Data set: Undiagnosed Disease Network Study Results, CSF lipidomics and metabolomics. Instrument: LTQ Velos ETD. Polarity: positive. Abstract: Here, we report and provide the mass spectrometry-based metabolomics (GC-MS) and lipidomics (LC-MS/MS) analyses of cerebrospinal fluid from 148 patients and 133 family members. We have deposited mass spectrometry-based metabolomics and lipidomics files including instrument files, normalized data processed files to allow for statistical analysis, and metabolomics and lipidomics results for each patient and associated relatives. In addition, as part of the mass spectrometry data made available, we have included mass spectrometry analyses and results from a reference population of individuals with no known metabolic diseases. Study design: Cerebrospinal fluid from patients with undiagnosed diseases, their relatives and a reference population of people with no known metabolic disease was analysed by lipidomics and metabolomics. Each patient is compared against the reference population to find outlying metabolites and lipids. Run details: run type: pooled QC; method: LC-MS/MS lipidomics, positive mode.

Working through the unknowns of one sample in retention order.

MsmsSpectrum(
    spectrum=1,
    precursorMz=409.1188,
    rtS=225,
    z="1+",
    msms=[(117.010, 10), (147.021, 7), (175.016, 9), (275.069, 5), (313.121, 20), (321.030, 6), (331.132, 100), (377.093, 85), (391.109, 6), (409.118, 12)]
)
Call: Likely metal adduct ion.

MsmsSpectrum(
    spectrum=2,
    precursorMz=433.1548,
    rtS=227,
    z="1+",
    msms=[(117.010, 23), (147.021, 13, "C5H8O3P+"), (165.032, 3, "C5H10O4P+"), (175.016, 3, "C6H8O4P+"), (244.998, 4, "C5H11O7P2+"), (321.030, 23, "C11H15O7P2+"), (347.082, 5, "C14H21O6P2+"), (377.093, 55, "C15H23O7P2+"), (433.155, 100, "C19H31O7P2+ precursor")]
)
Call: Ion formula probably C19H31O7P2+.
Chance of each structure for C19H30O7P2 [M+H]+: CC(C)(C)c1ccc(OP2(=O)OCC3(COP(=O)(O)C3)CO2)c(C(C)(C)C)c1 (in silico) 0.16; other 0.84

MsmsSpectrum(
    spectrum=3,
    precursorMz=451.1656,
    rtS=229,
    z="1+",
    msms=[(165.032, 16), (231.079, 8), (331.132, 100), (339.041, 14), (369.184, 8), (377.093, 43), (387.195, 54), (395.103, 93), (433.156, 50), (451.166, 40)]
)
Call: Mass differences fit H2O to 433.156, C4H8 to 395.103. Candidate ion formulas, none certain: C19H33O8P2+, score 0.64; C24H29NaO5P+, score 0.08. If right, neutral C19H32O8P2, [M+H]+. If C19H33O8P2+: fragments: 433.156 C19H31O7P2+, 395.103 C15H25O8P2+, 377.093 C15H23O7P2+, 369.184 C19H30O5P+, 339.041 C11H17O8P2+, 231.079 C10H16O4P+, 165.032 C5H10O4P+.

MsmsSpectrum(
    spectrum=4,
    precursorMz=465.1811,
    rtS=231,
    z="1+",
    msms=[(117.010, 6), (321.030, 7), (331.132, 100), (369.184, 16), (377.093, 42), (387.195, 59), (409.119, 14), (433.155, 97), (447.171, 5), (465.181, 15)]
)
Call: Mass differences fit CH4O to 433.155, C4H8 to 409.119. Candidate ion formulas, none certain: C20H35O8P2+, score 0.75. If right, neutral C20H34O8P2, [M+H]+. If C20H35O8P2+: peaks explained: 447.171 C20H33O7P2+, 433.155 C19H31O7P2+, 409.119 C16H27O8P2+, 377.093 C15H23O7P2+, 369.184 C19H30O5P+, 321.030 C11H15O7P2+.

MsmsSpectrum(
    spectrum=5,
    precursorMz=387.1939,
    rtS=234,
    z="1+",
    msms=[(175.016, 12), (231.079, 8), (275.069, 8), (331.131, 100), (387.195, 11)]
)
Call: Mass differences fit C4H8 to 331.131. Candidate ion formulas, none certain: C19H32O6P+, score 0.46.

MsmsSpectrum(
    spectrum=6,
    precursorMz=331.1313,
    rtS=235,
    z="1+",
    msms=[(101.060, 7, "C5H9O2+"), (175.016, 84, "C6H8O4P+"), (227.048, 8, "C10H12O4P+"), (231.079, 24, "C10H16O4P+"), (275.069, 23, "C11H16O6P+"), (331.131, 100, "C15H24O6P+ precursor")]
)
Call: Ion formula probably C15H24O6P+.
Chance of each structure for C15H23O6P [M+H]+: CCCCOP(=O)(OCC1(CO)COC1)Oc1ccccc1 (in silico) 0.15; other 0.85

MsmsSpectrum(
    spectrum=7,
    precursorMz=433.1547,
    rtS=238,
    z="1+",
    msms=[(117.010, 22), (147.021, 12, "C5H8O3P+"), (165.032, 3, "C5H10O4P+"), (175.016, 3, "C6H8O4P+"), (244.998, 5, "C5H11O7P2+"), (321.030, 22, "C11H15O7P2+"), (332.135, 3), (347.082, 5, "C14H21O6P2+"), (377.093, 52, "C15H23O7P2+"), (433.155, 100, "C19H31O7P2+ precursor")]
)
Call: Ion formula probably C19H31O7P2+.
Chance of each structure for C19H30O7P2 [M+H]+: CC(C)(C)c1ccc(OP2(=O)OCC3(COP(=O)(O)C3)CO2)c(C(C)(C)C)c1 (in silico) 0.16; other 0.84

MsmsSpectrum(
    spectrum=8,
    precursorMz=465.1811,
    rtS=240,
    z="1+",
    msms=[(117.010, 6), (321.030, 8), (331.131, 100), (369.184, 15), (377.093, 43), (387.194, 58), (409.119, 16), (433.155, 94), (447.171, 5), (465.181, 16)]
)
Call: Mass differences fit CH4O to 433.155, C4H8 to 409.119. Candidate ion formulas, none certain: C20H35O8P2+, score 0.80. If right, neutral C20H34O8P2, [M+H]+. If C20H35O8P2+: assigned ions: 447.171 C20H33O7P2+, 433.155 C19H31O7P2+, 409.119 C16H27O8P2+, 377.093 C15H23O7P2+, 369.184 C19H30O5P+, 321.030 C11H15O7P2+.

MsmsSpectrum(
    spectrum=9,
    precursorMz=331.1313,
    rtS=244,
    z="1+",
    msms=[(101.060, 6, "C5H9O2+"), (175.016, 62, "C6H8O4P+"), (227.048, 6, "C10H12O4P+"), (231.079, 20, "C10H16O4P+"), (275.069, 19, "C11H16O6P+"), (331.132, 100, "C15H24O6P+ precursor")]
)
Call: Ion formula probably C15H24O6P+.
Chance of each structure for C15H23O6P [M+H]+: CCCCOP(=O)(OCC1(CO)COC1)Oc1ccccc1 (in silico) 0.15; other 0.85

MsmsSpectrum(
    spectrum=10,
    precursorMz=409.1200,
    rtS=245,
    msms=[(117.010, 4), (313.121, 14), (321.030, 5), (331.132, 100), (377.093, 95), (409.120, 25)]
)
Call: Likely metal adduct ion.

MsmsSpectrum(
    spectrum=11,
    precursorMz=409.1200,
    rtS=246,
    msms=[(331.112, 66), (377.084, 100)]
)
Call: Likely metal adduct ion. A better scan would help confirm this.

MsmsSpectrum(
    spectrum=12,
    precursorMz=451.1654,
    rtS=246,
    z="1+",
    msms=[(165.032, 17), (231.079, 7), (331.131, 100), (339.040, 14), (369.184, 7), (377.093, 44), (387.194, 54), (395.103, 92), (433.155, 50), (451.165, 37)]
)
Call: Mass differences fit H2O to 433.155, C4H8 to 395.103. Candidate ion formulas, none certain: C19H33O8P2+, score 0.79; C24H29NaO5P+, score 0.10. If right, neutral C19H32O8P2, [M+H]+. If C19H33O8P2+: assigned ions: 433.155 C19H31O7P2+, 395.103 C15H25O8P2+, 377.093 C15H23O7P2+, 369.184 C19H30O5P+, 339.040 C11H17O8P2+, 231.079 C10H16O4P+, 165.032 C5H10O4P+.

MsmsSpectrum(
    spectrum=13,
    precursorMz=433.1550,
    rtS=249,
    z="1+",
    msms=[(117.010, 23), (147.021, 12, "C5H8O3P+"), (165.032, 3, "C5H10O4P+"), (175.016, 3, "C6H8O4P+"), (244.998, 5, "C5H11O7P2+"), (321.030, 24, "C11H15O7P2+"), (347.082, 5, "C14H21O6P2+"), (377.093, 58, "C15H23O7P2+"), (433.155, 100, "C19H31O7P2+ precursor")]
)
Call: Ion formula probably C19H31O7P2+.
Chance of each structure for C19H30O7P2 [M+H]+: CC(C)(C)c1ccc(OP2(=O)OCC3(COP(=O)(O)C3)CO2)c(C(C)(C)C)c1 (in silico) 0.16; other 0.84

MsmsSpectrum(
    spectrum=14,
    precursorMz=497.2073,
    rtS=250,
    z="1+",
    msms=[(97.005, 18, "CH6O3P+"), (167.047, 9, "C5H12O4P+"), (189.032, 21, "C7H10O4P+"), (197.058, 48, "C6H14O5P+"), (241.063, 14, "C11H14O4P+"), (245.095, 100, "C11H18O4P+"), (301.157, 38, "C15H26O4P+"), (401.210, 53, "C20H34O6P+"), (419.221, 16), (447.171, 12, "C20H33O7P2+")]
)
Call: Ion formula probably C21H39O9P2+.

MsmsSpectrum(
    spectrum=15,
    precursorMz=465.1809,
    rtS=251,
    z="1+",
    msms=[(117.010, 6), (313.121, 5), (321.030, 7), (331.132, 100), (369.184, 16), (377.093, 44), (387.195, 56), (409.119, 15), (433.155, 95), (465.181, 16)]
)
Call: Mass differences fit CH4O to 433.155, C4H8 to 409.119. Candidate ion formulas, none certain: C20H35O8P2+, score 0.81. If right, neutral C20H34O8P2, [M+H]+. If C20H35O8P2+: main product ions: 433.155 C19H31O7P2+, 409.119 C16H27O8P2+, 377.093 C15H23O7P2+, 369.184 C19H30O5P+, 321.030 C11H15O7P2+, 313.121 C15H22O5P+.

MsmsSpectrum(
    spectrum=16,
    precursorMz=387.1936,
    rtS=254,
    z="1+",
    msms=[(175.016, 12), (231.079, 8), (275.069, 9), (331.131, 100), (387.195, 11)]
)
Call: Mass differences fit C4H8 to 331.131. Candidate ion formulas, none certain: C19H32O6P+, score 0.62; C24H28NaO3+, score 0.11. If C19H32O6P+: main product ions: 331.131 C15H24O6P+, 275.069 C11H16O6P+, 231.079 C10H16O4P+, 175.016 C6H8O4P+.

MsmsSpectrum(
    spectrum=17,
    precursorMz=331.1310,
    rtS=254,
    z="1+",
    msms=[(101.060, 6, "C5H9O2+"), (175.016, 63, "C6H8O4P+"), (227.048, 6, "C10H12O4P+"), (231.079, 20, "C10H16O4P+"), (275.069, 19, "C11H16O6P+"), (331.132, 100, "C15H24O6P+ precursor")]
)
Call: Ion formula probably C15H24O6P+.
Chance of each structure for C15H23O6P [M+H]+: CCCCOP(=O)(OCC1(CO)COC1)Oc1ccccc1 (in silico) 0.15; other 0.85

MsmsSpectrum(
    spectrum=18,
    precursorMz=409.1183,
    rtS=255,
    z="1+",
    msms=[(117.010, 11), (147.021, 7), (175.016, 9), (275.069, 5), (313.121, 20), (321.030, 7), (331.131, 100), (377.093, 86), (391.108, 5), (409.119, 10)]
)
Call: Likely metal adduct ion.

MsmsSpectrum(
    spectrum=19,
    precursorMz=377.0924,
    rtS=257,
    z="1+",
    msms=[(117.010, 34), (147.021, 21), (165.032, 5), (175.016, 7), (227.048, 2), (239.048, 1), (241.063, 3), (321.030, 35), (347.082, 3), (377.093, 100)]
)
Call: Likely calcium adduct ion: CaC17H21O7+.

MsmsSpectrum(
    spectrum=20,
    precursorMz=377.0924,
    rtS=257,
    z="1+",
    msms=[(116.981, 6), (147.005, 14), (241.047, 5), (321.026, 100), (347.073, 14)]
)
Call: Likely calcium adduct ion: CaC17H21O7+. A better scan would help confirm this.

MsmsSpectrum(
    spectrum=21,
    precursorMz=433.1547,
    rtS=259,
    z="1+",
    msms=[(117.010, 23), (147.021, 12, "C5H8O3P+"), (165.032, 3, "C5H10O4P+"), (175.016, 3, "C6H8O4P+"), (244.998, 5, "C5H11O7P2+"), (321.030, 26, "C11H15O7P2+"), (347.082, 5, "C14H21O6P2+"), (377.093, 61, "C15H23O7P2+"), (433.155, 100, "C19H31O7P2+ precursor")]
)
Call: Ion formula probably C19H31O7P2+.
Chance of each structure for C19H30O7P2 [M+H]+: CC(C)(C)c1ccc(OP2(=O)OCC3(COP(=O)(O)C3)CO2)c(C(C)(C)C)c1 (in silico) 0.16; other 0.84

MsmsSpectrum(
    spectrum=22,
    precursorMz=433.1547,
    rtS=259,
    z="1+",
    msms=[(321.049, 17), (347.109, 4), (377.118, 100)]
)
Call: Candidate ion formulas, none certain: C28H21N2O3+, score 0.09.

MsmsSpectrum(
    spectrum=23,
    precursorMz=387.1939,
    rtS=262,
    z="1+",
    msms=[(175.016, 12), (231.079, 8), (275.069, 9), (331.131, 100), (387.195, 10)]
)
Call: Mass differences fit C4H8 to 331.131. Candidate ion formulas, none certain: C19H32O6P+, score 0.45.

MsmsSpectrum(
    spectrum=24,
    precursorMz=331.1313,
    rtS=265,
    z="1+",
    msms=[(101.060, 8, "C5H9O2+"), (175.016, 100, "C6H8O4P+"), (227.048, 9, "C10H12O4P+"), (231.079, 25, "C10H16O4P+"), (275.069, 23, "C11H16O6P+"), (331.132, 86, "C15H24O6P+ precursor")]
)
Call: Ion formula probably C15H24O6P+.
Chance of each structure for C15H23O6P [M+H]+: CCCCOP(=O)(OCC1(CO)COC1)Oc1ccccc1 (in silico) 0.15; other 0.85

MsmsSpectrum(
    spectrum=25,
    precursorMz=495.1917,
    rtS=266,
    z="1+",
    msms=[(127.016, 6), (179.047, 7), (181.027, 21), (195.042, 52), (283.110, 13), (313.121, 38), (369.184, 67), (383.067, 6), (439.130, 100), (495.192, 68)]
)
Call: Mass differences fit C4H8 to 439.130. Candidate ion formulas, none certain: C21H37O9P2+, score 0.85. If right, neutral C21H36O9P2, [M+H]+. If C21H37O9P2+: fragment formulas: 439.130 C17H29O9P2+, 383.067 C13H21O9P2+, 369.184 C19H30O5P+, 313.121 C15H22O5P+, 283.110 C14H20O4P+, 195.042 C6H12O5P+, 181.027 C5H10O5P+, 179.047 C6H12O4P+, 127.016 C2H8O4P+.

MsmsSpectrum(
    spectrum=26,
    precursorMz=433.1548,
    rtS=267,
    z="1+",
    msms=[(117.010, 26), (147.021, 13, "C5H8O3P+"), (165.032, 3, "C5H10O4P+"), (175.016, 3, "C6H8O4P+"), (321.030, 23, "C11H15O7P2+"), (347.082, 5, "C14H21O6P2+"), (377.093, 58, "C15H23O7P2+"), (433.155, 100, "C19H31O7P2+ precursor")]
)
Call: Ion formula probably C19H31O7P2+.
Chance of each structure for C19H30O7P2 [M+H]+: CC(C)(C)c1ccc(OP2(=O)OCC3(COP(=O)(O)C3)CO2)c(C(C)(C)C)c1 (in silico) 0.16; other 0.84

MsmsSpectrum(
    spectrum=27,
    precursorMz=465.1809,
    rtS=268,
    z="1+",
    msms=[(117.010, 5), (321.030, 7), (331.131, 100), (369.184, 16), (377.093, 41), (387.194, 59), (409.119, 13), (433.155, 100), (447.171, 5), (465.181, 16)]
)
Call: Mass differences fit CH4O to 433.155, C4H8 to 409.119. Candidate ion formulas, none certain: C20H35O8P2+, score 0.82. If right, neutral C20H34O8P2, [M+H]+. If C20H35O8P2+: assigned ions: 447.171 C20H33O7P2+, 433.155 C19H31O7P2+, 409.119 C16H27O8P2+, 377.093 C15H23O7P2+, 369.184 C19H30O5P+, 321.030 C11H15O7P2+.

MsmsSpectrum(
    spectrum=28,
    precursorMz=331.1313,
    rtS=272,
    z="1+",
    msms=[(101.060, 6, "C5H9O2+"), (175.016, 63, "C6H8O4P+"), (227.048, 6, "C10H12O4P+"), (231.079, 19, "C10H16O4P+"), (275.069, 19, "C11H16O6P+"), (331.131, 100, "C15H24O6P+ precursor")]
)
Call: Ion formula probably C15H24O6P+.
Chance of each structure for C15H23O6P [M+H]+: CCCCOP(=O)(OCC1(CO)COC1)Oc1ccccc1 (in silico) 0.15; other 0.85

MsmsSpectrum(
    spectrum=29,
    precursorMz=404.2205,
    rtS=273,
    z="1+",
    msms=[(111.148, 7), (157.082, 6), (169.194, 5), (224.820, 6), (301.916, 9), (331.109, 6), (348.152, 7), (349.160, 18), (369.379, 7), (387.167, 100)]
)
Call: Ion formula probably C22H26N7O+. A better scan would help confirm this. Some main peaks are unassigned, so the spectrum may be mixed.

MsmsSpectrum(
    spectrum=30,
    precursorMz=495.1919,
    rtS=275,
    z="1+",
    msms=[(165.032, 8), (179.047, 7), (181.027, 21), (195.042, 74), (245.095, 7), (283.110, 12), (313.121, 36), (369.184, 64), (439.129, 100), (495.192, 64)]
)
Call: Mass differences fit C4H8 to 439.129. Candidate ion formulas, none certain: C21H37O9P2+, score 0.82. If right, neutral C21H36O9P2, [M+H]+. If C21H37O9P2+: fragment formulas: 439.129 C17H29O9P2+, 369.184 C19H30O5P+, 313.121 C15H22O5P+, 283.110 C14H20O4P+, 245.095 C11H18O4P+, 195.042 C6H12O5P+, 181.027 C5H10O5P+, 179.047 C6H12O4P+, 165.032 C5H10O4P+.
